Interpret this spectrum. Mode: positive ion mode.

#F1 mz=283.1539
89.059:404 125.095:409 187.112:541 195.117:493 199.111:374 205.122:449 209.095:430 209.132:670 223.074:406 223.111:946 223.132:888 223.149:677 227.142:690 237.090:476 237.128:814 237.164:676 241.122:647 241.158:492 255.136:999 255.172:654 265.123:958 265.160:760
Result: Likely formula C15H22O5 ([M+H]+, ion C15H23O5+). Eluted at 7.0 min.

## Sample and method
Source given for the study: environmental samples
Acquired on: LTQ Orbitrap Elite
Preparation in this study: Water extracted by PPL solid-phase extraction; aerosol collected on quartz fiber filters and extracted; LC-MS/MS in positive mode on LTQ Orbitrap Elite.
Setting: surf zone
Latitude and longitude as deposited: 32.58 N, 117.13 W
Material: seawater or river water
Method: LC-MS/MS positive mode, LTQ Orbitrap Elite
Extract: PPL solid-phase extraction
Site: Imperial Beach
Dataset: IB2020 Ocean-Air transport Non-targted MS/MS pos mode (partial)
